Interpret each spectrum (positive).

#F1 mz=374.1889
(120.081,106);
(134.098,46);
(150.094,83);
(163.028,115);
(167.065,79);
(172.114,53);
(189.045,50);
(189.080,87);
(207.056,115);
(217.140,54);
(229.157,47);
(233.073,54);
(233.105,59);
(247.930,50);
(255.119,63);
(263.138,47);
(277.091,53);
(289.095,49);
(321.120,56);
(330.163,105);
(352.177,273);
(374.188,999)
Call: Fragments with one fitting formula: 172.114 C12H14N+, 120.081 C8H10N+. No formula scored well. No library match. RT 206 s.

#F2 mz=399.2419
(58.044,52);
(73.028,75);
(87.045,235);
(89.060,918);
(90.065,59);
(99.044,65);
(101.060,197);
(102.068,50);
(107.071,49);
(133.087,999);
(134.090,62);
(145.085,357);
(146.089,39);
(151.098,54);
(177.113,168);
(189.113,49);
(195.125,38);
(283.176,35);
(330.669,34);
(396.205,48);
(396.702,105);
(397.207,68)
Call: Tentative composition C18H39O7S+. The call may need more than this one scan. RT 211 s.
Chance of each structure for C18H38O7S [M+H]+: 2-[2-(2-dodecoxyethoxy)ethoxy]ethyl hydrogen sulfate, CCCCCCCCCCCCOCCOCCOCCOS(=O)(=O)O 0.39; not listed 0.61
Assigned peaks: 189.113 = C9H17O4+; 177.113 = C8H17O4+; 151.098 = C6H15O4+; 145.085 = C7H13O3+; 133.087 = C6H13O3+; 107.071 = C4H11O3+; 101.060 = C5H9O2+; 99.044 = C5H7O2+; 89.060 = C4H9O2+; 87.045 = C4H7O2+; 73.028 = C3H5O2+

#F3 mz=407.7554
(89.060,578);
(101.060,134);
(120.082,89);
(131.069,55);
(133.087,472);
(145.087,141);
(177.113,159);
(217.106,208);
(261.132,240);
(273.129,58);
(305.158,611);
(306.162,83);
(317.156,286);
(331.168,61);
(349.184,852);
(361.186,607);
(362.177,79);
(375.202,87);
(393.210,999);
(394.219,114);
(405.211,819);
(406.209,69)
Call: Fragments with one fitting formula: 133.087 C6H13O3+, 120.082 C8H10N+, 89.060 C4H9O2+. No formula scored well. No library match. RT 212 s.

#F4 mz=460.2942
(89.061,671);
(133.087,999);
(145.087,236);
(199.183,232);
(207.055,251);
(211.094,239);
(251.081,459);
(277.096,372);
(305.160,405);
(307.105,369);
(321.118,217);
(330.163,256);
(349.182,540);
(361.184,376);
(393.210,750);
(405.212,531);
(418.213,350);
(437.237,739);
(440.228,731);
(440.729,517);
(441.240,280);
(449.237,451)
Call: Fragments with one fitting formula: 133.087 C6H13O3+, 89.061 C4H9O2+. No formula scored well. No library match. RT 221 s.

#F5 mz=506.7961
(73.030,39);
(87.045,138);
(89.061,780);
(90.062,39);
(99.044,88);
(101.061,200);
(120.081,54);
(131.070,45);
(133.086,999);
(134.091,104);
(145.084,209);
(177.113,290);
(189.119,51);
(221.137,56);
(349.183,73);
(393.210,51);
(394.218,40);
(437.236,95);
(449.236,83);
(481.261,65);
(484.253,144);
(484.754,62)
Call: Fragments with one fitting formula: 120.081 C8H10N+, 101.061 C5H9O2+, 89.061 C4H9O2+, 87.045 C4H7O2+. No formula scored well. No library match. RT 227 s.

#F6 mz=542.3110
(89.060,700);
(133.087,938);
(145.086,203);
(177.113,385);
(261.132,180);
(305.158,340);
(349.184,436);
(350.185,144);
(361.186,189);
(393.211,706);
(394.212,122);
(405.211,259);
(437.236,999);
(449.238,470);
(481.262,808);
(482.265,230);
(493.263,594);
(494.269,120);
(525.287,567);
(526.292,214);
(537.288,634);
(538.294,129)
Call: Neutral losses: NH3 to 525.287. Fragments with one fitting formula: 89.060 C4H9O2+. No formula scored well. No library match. RT 230 s.

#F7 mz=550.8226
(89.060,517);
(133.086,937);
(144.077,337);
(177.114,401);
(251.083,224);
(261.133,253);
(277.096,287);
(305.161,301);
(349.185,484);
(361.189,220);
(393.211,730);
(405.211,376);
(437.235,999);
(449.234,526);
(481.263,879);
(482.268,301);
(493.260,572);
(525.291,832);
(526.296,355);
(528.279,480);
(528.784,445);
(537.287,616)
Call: Fragments with one fitting formula: 89.060 C4H9O2+. No formula scored well. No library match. RT 230 s.

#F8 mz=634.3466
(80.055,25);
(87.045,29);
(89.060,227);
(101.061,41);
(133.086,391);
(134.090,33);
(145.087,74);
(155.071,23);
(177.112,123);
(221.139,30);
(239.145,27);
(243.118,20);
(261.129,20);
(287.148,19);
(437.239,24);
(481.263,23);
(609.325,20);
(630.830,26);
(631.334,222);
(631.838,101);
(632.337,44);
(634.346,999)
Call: Fragments with one fitting formula: 89.060 C4H9O2+, 87.045 C4H7O2+. No formula scored well. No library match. RT 232 s.

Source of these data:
Species: Homo sapiens
Mass spectrometer: impact
Material: feces
Clinical group: ulcerative colitis
Treatment: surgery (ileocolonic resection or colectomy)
Project: SEED Grants - IBD Fecal
